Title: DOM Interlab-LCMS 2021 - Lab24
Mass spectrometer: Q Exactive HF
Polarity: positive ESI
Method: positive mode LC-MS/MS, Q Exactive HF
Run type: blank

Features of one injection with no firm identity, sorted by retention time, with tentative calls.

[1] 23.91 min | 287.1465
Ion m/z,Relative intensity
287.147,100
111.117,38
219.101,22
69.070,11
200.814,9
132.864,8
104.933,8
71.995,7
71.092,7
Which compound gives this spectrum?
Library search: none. No confident formula. Small ions: 111.117 C8H15+, 69.070 C5H9+.

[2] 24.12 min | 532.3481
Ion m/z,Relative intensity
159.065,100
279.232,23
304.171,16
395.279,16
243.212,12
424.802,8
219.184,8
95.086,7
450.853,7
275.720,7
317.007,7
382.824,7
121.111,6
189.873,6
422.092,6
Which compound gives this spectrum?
Best ion formula, uncertain: C27H50NO9+.
Fragment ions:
395.279: C23H39O5+
279.232: C18H31O2+
243.212: C18H27+
159.065: C7H11O4+
95.086: C7H11+

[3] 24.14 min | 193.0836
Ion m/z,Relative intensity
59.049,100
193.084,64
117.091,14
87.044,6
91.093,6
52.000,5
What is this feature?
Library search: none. Candidate ion formulas, none certain: C9H14NaO3+ 0.09. Small ions: 117.091 C6H13O2+, 87.044 C4H7O2+, 59.049 C3H7O+.

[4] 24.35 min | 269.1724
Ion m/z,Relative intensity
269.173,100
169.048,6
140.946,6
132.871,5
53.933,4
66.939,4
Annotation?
Best ion formula, uncertain: C13H26NaO4+.

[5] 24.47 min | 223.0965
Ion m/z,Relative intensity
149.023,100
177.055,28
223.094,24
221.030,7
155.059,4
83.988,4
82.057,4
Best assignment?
Tentatively Diethyl phthalate, CCOC(=O)c1ccccc1C(=O)OCC (C12H14O4, [M+H]+).
Fragment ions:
223.094: C12H15O4+ precursor
177.055: C10H9O3+ (C2H6O lost)
149.023: C8H5O3+ (C4H10O lost)
Possible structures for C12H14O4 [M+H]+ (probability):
Diethyl phthalate, CCOC(=O)c1ccccc1C(=O)OCC, p=61%
Monobutyl phthalate, CCCCOC(=O)c1ccccc1C(=O)O, p=3%
not listed, p=36%

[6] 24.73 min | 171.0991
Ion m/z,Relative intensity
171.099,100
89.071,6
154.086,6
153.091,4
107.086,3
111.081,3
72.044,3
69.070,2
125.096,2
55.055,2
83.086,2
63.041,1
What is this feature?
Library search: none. No confident formula.

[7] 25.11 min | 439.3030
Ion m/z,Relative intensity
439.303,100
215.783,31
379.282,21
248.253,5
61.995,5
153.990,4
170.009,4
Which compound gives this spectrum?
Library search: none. No confident formula. Neutral losses: C2H4O2 to 379.282. Small ions: 170.009 C6H4NO5+.

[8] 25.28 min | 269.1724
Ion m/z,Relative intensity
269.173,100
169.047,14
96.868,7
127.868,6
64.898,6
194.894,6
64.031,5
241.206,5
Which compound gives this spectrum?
Tentatively the lipid MG 10:0 (C13H26O4, [M+Na]+).

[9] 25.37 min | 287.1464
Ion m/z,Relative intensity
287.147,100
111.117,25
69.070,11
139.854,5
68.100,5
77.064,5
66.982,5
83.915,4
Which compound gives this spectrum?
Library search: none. Candidate ion formulas, none certain: C18H23OS+ 0.23. Small ions: 111.117 C8H15+, 69.070 C5H9+.

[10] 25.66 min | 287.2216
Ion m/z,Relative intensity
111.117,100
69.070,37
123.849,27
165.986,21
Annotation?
Tentatively 2,2,4-Trimethyl-1,3-pentadienol diisobutyrate, CC(C)C(=O)OCC(C)(C)C(OC(=O)C(C)C)C(C)C (C16H30O4, [M+H]+). Class: Carboxylic acids and derivatives.
Fragment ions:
111.117: C8H15+
69.070: C5H9+
Possible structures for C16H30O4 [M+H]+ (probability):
2,2,4-Trimethyl-1,3-pentadienol diisobutyrate, CC(C)C(=O)OCC(C)(C)C(OC(=O)C(C)C)C(C)C, p=66%
2,4,4-trimethylpentane-1,3-diyl bis(2-methylpropanoate), CC(C)C(=O)OCC(C)C(OC(=O)C(C)C)C(C)(C)C, p=3%
not listed, p=31%

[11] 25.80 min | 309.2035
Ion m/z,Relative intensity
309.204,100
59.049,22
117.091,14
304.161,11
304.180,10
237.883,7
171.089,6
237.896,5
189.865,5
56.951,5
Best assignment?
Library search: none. No confident formula. Small ions: 117.091 C6H13O2+, 59.049 C3H7O+.

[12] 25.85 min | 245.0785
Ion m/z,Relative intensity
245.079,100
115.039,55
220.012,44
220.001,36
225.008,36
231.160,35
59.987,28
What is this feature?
Ion formula C12H14NaO4+; adduct and structure open. Another ion of the same compound would help confirm this.

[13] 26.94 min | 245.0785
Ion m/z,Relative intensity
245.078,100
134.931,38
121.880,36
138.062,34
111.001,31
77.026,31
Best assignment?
Ion formula C12H14NaO4+; adduct and structure open. Another ion of the same compound would help confirm this.

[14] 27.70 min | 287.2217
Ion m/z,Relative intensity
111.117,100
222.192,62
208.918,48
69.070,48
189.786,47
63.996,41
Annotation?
Tentatively 2,2,4-Trimethyl-1,3-pentadienol diisobutyrate, CC(C)C(=O)OCC(C)(C)C(OC(=O)C(C)C)C(C)C (C16H30O4, [M+H]+).

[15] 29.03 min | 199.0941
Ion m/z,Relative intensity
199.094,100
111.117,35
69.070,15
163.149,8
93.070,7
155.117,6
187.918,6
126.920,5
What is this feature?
Best ion formula, uncertain: C8H16NaO4+.
Fragment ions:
199.094: C8H16NaO4+ precursor
93.070: C7H9+
69.070: C5H9+

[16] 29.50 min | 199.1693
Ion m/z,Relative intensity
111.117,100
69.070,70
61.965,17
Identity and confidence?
Likely formula C12H22O2 ([M+H]+, ion C12H23O2+).
Fragment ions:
111.117: C8H15+ (C4H8O2 lost)
69.070: C5H9+
Possible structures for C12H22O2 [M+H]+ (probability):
1-Octen-3-yl butyrate, C=CC(CCCCC)OC(=O)CCC, p=31%
not listed, p=69%
